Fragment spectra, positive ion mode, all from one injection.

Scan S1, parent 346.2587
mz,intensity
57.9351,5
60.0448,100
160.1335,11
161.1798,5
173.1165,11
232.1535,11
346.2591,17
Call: Tentative composition C18H36NO5+. A better scan would help confirm this. Confidence 0.75. RT = 3.8 min.
Peak formulas, by exact mass: m/z 60.0448 C2H6NO+; m/z 160.1335 C8H18NO2+; m/z 173.1165 C9H17O3+; m/z 232.1535 C11H22NO4+; m/z 346.2591 C18H36NO5+ precursor

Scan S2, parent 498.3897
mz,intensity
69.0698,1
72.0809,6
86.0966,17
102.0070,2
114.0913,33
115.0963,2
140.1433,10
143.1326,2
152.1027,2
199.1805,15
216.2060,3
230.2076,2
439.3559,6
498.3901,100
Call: Tentative composition C27H52N3O5+. A better scan would help confirm this. Confidence 0.69. RT = 3.8 min.
Peak formulas, by exact mass: m/z 69.0698 C5H9+; m/z 72.0809 C4H10N+; m/z 86.0966 C5H12N+; m/z 114.0913 C6H12NO+; m/z 140.1433 C9H18N+; m/z 152.1027 C4H14N3O3+; m/z 199.1805 C11H23N2O+; m/z 498.3901 C27H52N3O5+ precursor

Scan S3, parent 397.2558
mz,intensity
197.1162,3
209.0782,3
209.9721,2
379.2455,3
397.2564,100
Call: Tentative composition C20H38NaO6+. A better scan would help confirm this. Confidence 0.72. RT = 3.8 min.
Peak formulas, by exact mass: m/z 209.0782 C9H14NaO4+; m/z 379.2455 C20H36NaO5+; m/z 397.2564 C20H38NaO6+ precursor

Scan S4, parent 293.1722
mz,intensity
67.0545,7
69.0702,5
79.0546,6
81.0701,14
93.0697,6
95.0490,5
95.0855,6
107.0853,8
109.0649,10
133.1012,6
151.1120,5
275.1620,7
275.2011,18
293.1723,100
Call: C15H26NaO4+; most likely C15H26O4 as [M+Na]+. No structure assigned. Confidence 0.73. RT = 3.9 min.
Peak formulas, by exact mass: m/z 67.0545 C5H7+; m/z 69.0702 C5H9+; m/z 79.0546 C6H7+; m/z 81.0701 C6H9+; m/z 93.0697 C7H9+; m/z 95.0490 C6H7O+; m/z 95.0855 C7H11+; m/z 107.0853 C8H11+; m/z 109.0649 C7H9O+; m/z 133.1012 C10H13+; m/z 151.1120 C10H15O+; m/z 275.1620 C15H24NaO3+; m/z 293.1723 C15H26NaO4+ precursor

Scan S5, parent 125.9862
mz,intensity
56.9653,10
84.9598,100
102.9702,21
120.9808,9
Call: Likely calcium adduct ion: CaC3H4NO2+. Confidence 0.65. RT = 3.9 min

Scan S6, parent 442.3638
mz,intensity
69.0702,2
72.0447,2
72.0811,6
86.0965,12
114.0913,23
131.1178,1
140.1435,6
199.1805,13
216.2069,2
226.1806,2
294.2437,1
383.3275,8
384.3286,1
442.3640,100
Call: C24H48N3O4+; most likely C24H47N3O4 as [M+H]+. No structure assigned. Likely class: Fatty Acyls. A better scan would help confirm this. Confidence 0.92. RT = 4.0 min.
Peak formulas, by exact mass: m/z 69.0702 C5H9+; m/z 72.0447 C3H6NO+; m/z 72.0811 C4H10N+; m/z 86.0965 C5H12N+; m/z 114.0913 C6H12NO+; m/z 131.1178 C6H15N2O+; m/z 140.1435 C9H18N+; m/z 199.1805 C11H23N2O+; m/z 216.2069 C11H26N3O+; m/z 226.1806 C13H24NO2+; m/z 294.2437 C18H32NO2+; m/z 383.3275 C22H43N2O3+; m/z 442.3640 C24H48N3O4+ precursor
Ranked candidates for C24H47N3O4 [M+H]+: CC(=O)NCCCCNCCCCNC(=O)CCCCCCCCCCCCC(=O)O (in silico), p=13%; other, p=87%

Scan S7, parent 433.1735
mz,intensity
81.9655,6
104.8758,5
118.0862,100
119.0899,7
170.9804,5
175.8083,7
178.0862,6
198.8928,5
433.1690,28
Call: Tentatively COc1cc(C=CC(=O)NCCCCNC(=O)C=Cc2ccc(O)cc2)ccc1O (C23H26N2O5, [M+Na]+). Another ion of the same compound would help confirm this. Confidence 0.54. RT = 4.0 min.
Peak formulas, by exact mass: m/z 118.0862 C5H12NO2+; m/z 178.0862 C10H12NO2+; m/z 433.1690 C23H26N2NaO5+ precursor

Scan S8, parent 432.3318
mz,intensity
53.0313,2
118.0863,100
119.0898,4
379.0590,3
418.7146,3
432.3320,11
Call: Tentative composition C23H46NO6+. Another ion of the same compound would help confirm this. Confidence 0.70. RT = 4.0 min.
Peak formulas, by exact mass: m/z 118.0863 C5H12NO2+; m/z 432.3320 C23H46NO6+ precursor

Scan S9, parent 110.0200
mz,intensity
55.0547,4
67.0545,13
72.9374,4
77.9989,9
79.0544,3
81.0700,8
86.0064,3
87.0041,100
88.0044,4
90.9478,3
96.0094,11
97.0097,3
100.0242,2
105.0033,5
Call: No confident match or formula. RT = 4.1 min

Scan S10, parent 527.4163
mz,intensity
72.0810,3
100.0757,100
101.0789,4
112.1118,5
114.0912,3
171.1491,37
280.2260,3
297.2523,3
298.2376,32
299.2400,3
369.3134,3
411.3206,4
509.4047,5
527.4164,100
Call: Tentative formulas, best first: C28H55N4O5+ (score 0.41, explains 81%). Low-mass fragments fit 171.1491 C9H19N2O+, 100.0757 C5H10NO+. RT = 4.1 min

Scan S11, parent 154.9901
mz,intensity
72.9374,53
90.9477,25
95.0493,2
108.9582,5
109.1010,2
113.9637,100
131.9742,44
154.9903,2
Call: Likely inorganic or metal-containing ion. Confidence 0.80. RT = 4.1 min

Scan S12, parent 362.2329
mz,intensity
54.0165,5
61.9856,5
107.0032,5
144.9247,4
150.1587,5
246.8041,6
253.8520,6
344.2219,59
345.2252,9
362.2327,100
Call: The ion is C21H32NO4+. A better scan would help confirm this. Confidence 0.96. RT = 4.1 min.
Peak formulas, by exact mass: m/z 344.2219 C21H30NO3+; m/z 362.2327 C21H32NO4+ precursor
Ranked candidates for C21H31NO4 [M+H]+: CN1C(=O)C=CC2(C)C3CCC4(C)C(O)C(CC(=O)O)CC4C3CCC12, p=12%; CN1CC2(C)CCC(O)C34C1C(CC23)C12CC(O)C(CC14)C1(CO1)C2O, p=7%; other, p=81%

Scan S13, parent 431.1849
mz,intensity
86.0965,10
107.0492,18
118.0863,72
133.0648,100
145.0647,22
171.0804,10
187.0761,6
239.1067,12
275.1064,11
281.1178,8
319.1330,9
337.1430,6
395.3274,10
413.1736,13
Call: The ion is C27H27O5+. A better scan would help confirm this. Confidence 0.92. RT = 4.1 min.
Peak formulas, by exact mass: m/z 107.0492 C7H7O+; m/z 133.0648 C9H9O+; m/z 145.0647 C10H9O+; m/z 171.0804 C12H11O+; m/z 187.0761 C12H11O2+; m/z 239.1067 C16H15O2+; m/z 275.1064 C19H15O2+; m/z 281.1178 C18H17O3+; m/z 319.1330 C21H19O3+; m/z 337.1430 C21H21O4+; m/z 413.1736 C27H25O4+

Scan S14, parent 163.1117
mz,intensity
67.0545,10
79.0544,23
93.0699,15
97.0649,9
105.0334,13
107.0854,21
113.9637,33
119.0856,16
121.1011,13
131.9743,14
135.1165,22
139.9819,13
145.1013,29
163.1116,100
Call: The ion is C11H15O+. Confidence 1.00. RT = 4.1 min.
Peak formulas, by exact mass: m/z 67.0545 C5H7+; m/z 79.0544 C6H7+; m/z 93.0699 C7H9+; m/z 97.0649 C6H9O+; m/z 105.0334 C7H5O+; m/z 107.0854 C8H11+; m/z 119.0856 C9H11+; m/z 121.1011 C9H13+; m/z 135.1165 C10H15+; m/z 145.1013 C11H13+; m/z 163.1116 C11H15O+ precursor

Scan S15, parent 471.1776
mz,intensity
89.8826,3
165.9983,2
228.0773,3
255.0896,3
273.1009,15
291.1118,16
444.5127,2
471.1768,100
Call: The ion is C27H28NaO6+. Another ion of the same compound would help confirm this. RT = 4.1 min

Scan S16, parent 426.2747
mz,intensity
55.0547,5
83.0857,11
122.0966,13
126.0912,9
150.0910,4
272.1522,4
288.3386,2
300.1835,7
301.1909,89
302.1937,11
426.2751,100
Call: Tentative composition C25H36N3O3+. Confidence 0.69. RT = 4.1 min.
Peak formulas, by exact mass: m/z 55.0547 C4H7+; m/z 83.0857 C6H11+; m/z 122.0966 C8H12N+; m/z 126.0912 C7H12NO+; m/z 150.0910 C9H12NO+; m/z 301.1909 C18H25N2O2+; m/z 426.2751 C25H36N3O3+ precursor

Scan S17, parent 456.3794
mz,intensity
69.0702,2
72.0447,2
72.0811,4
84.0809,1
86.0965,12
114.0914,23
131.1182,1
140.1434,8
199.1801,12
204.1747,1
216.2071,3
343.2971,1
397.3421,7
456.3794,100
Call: C25H50N3O4+; most likely C25H49N3O4 as [M+H]+. No structure assigned. Confidence 0.77. RT = 4.1 min.
Peak formulas, by exact mass: m/z 69.0702 C5H9+; m/z 72.0447 C3H6NO+; m/z 72.0811 C4H10N+; m/z 86.0965 C5H12N+; m/z 114.0914 C6H12NO+; m/z 131.1182 C6H15N2O+; m/z 140.1434 C9H18N+; m/z 199.1801 C11H23N2O+; m/z 204.1747 C14H22N+; m/z 216.2071 C11H26N3O+; m/z 397.3421 C23H45N2O3+; m/z 456.3794 C25H50N3O4+ precursor
Ranked candidates for C25H49N3O4 [M+H]+: CC(=O)NCCCCNCCCCCNC(=O)CCCCCCCCCCCCC(=O)O (in silico), p=21%; other, p=79%

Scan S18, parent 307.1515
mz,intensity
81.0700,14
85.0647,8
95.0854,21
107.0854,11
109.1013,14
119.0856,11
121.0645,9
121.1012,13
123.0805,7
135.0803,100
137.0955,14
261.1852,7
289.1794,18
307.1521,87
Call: C15H24NaO5+; most likely C15H24O5 as [M+Na]+. No structure assigned. Confidence 0.79. RT = 4.1 min.
Peak formulas, by exact mass: m/z 81.0700 C6H9+; m/z 85.0647 C5H9O+; m/z 95.0854 C7H11+; m/z 107.0854 C8H11+; m/z 109.1013 C8H13+; m/z 119.0856 C9H11+; m/z 121.0645 C8H9O+; m/z 121.1012 C9H13+; m/z 123.0805 C8H11O+; m/z 135.0803 C9H11O+; m/z 137.0955 C9H13O+; m/z 307.1521 C15H24NaO5+ precursor

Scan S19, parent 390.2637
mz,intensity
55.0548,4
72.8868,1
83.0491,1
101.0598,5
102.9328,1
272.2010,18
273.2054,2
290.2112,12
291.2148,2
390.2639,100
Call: The ion is C23H36NO4+. A better scan would help confirm this. Confidence 0.95. RT = 4.2 min.
Peak formulas, by exact mass: m/z 55.0548 C4H7+; m/z 83.0491 C5H7O+; m/z 101.0598 C5H9O2+; m/z 272.2010 C18H26NO+; m/z 290.2112 C18H28NO2+; m/z 390.2639 C23H36NO4+ precursor

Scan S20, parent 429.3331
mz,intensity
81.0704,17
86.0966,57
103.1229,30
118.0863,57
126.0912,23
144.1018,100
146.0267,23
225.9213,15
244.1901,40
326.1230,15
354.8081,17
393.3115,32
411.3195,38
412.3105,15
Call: Tentative composition C23H45N2O5+. Confidence 0.70. RT = 4.2 min.
Peak formulas, by exact mass: m/z 81.0704 C6H9+; m/z 86.0966 C5H12N+; m/z 103.1229 C5H15N2+; m/z 118.0863 C5H12NO2+; m/z 126.0912 C7H12NO+; m/z 144.1018 C7H14NO2+; m/z 244.1901 C13H26NO3+; m/z 393.3115 C23H41N2O3+
Ranked candidates for C23H44N2O5 [M+H]+: NCCCCCNC(=O)CCCCCCCC(O)C(O)CC=CCCCCC(=O)O (in silico), p=7%; CCNCC(O)(CCCCCCCC(CC=O)CC1CCC(O)C(C)N1)CC(=O)O, p=4%; other, p=89%

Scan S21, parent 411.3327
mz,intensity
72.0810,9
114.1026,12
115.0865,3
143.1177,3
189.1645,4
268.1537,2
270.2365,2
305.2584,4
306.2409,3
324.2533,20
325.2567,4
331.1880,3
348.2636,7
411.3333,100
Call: C22H43N4O3+; most likely C22H42N4O3 as [M+H]+. No structure assigned. Confidence 0.71. RT = 4.2 min.
Peak formulas, by exact mass: m/z 72.0810 C4H10N+; m/z 114.1026 C5H12N3+; m/z 115.0865 C5H11N2O+; m/z 143.1177 C7H15N2O+; m/z 189.1645 C14H21+; m/z 305.2584 C19H33N2O+; m/z 306.2409 C17H30N4O+•; m/z 324.2533 C19H34NO3+; m/z 348.2636 C20H34N3O2+; m/z 411.3333 C22H43N4O3+ precursor

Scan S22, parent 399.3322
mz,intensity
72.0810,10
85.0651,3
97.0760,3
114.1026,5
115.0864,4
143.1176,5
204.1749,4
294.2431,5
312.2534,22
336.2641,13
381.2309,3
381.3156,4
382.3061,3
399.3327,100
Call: C21H43N4O3+; most likely C21H42N4O3 as [M+H]+. No structure assigned. Confidence 0.86. RT = 4.2 min.
Peak formulas, by exact mass: m/z 72.0810 C4H10N+; m/z 85.0651 C5H9O+; m/z 97.0760 C5H9N2+; m/z 114.1026 C5H12N3+; m/z 115.0864 C5H11N2O+; m/z 143.1176 C7H15N2O+; m/z 204.1749 C14H22N+; m/z 294.2431 C18H32NO2+; m/z 312.2534 C18H34NO3+; m/z 336.2641 C19H34N3O2+; m/z 382.3061 C21H40N3O3+; m/z 399.3327 C21H43N4O3+ precursor

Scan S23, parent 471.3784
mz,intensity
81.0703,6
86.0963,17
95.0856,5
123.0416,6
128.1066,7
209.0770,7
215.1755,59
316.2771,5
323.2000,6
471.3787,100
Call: Tentative formulas, best first: C26H51N2O5+ (score 0.57, explains 66%). If C26H51N2O5+: fragment formulas: 215.1755 C11H23N2O2+, 128.1066 C7H14NO+, 95.0856 C7H11+, 86.0963 C5H12N+, 81.0703 C6H9+. RT = 4.3 min

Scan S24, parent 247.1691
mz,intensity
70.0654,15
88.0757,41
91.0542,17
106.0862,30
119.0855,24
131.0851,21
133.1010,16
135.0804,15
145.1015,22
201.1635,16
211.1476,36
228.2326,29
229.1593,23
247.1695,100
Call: Neutral losses: H2O to 229.1593, 2 H2O to 211.1476, CH2O2 to 201.1635. Low-mass fragments fit 145.1015 C11H13+, 135.0804 C9H11O+, 133.1010 C10H13+, 131.0851 C10H11+, 119.0855 C9H11+, 91.0542 C7H7+, 70.0654 C4H8N+. RT = 4.3 min

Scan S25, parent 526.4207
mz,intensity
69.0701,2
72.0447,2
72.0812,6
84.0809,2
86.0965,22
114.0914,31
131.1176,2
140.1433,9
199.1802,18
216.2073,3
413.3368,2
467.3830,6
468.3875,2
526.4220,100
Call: Tentative formulas, best first: C29H56N3O5+ (score 0.15, explains 75%). Low-mass fragments fit 140.1433 C9H18N+, 131.1176 C6H15N2O+, 114.0914 C6H12NO+, 86.0965 C5H12N+, 84.0809 C5H10N+, 72.0812 C4H10N+, 72.0447 C3H6NO+, 69.0701 C5H9+. RT = 4.3 min

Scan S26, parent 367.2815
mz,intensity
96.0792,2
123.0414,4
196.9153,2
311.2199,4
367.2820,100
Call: Tentative composition C20H40NaO4+. Confidence 0.81. RT = 4.3 min.
Peak formulas, by exact mass: m/z 123.0414 C5H8NaO2+; m/z 311.2199 C16H32NaO4+; m/z 367.2820 C20H40NaO4+ precursor

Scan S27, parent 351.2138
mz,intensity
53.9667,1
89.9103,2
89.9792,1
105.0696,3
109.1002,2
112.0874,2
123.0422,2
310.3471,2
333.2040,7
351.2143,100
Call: Tentative composition C18H32NaO5+. A better scan would help confirm this. Confidence 0.82. RT = 4.3 min.
Peak formulas, by exact mass: m/z 105.0696 C8H9+; m/z 109.1002 C8H13+; m/z 123.0422 C5H8NaO2+; m/z 333.2040 C18H30NaO4+; m/z 351.2143 C18H32NaO5+ precursor

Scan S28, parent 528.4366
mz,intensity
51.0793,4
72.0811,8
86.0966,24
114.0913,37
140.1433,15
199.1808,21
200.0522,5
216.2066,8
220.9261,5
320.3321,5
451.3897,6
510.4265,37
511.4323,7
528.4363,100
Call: C29H58N3O5+; most likely C29H57N3O5 as [M+H]+. No structure assigned. Confidence 0.75. RT = 4.4 min.
Peak formulas, by exact mass: m/z 72.0811 C4H10N+; m/z 86.0966 C5H12N+; m/z 114.0913 C6H12NO+; m/z 140.1433 C9H18N+; m/z 199.1808 C11H23N2O+; m/z 216.2066 C11H26N3O+; m/z 320.3321 C22H42N+; m/z 451.3897 C27H51N2O3+; m/z 510.4265 C29H56N3O4+; m/z 528.4363 C29H58N3O5+ precursor

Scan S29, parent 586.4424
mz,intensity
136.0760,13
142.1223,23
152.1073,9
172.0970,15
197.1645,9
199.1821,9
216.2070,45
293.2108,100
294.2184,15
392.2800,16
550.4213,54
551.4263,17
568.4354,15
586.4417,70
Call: Tentative composition C31H60N3O7+. Confidence 0.51. RT = 4.4 min.
Peak formulas, by exact mass: m/z 136.0760 C8H10NO+; m/z 142.1223 C8H16NO+; m/z 152.1073 C9H14NO+; m/z 172.0970 C8H14NO3+; m/z 197.1645 C11H21N2O+; m/z 216.2070 C11H26N3O+; m/z 293.2108 C18H29O3+; m/z 294.2184 C16H28N3O2+; m/z 550.4213 C31H56N3O5+; m/z 586.4417 C31H60N3O7+ precursor

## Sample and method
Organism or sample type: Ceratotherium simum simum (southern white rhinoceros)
MS platform: Q Exactive
Health: healthy
Sex: female
Latitude and longitude as deposited: 32.88 N, 117.23 W
Method: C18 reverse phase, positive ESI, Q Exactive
Extract: methanol-water (1:1)
Setting: zoo
Material: feces
Project: SD Zoo - Rhino fecal samples 2019
Repository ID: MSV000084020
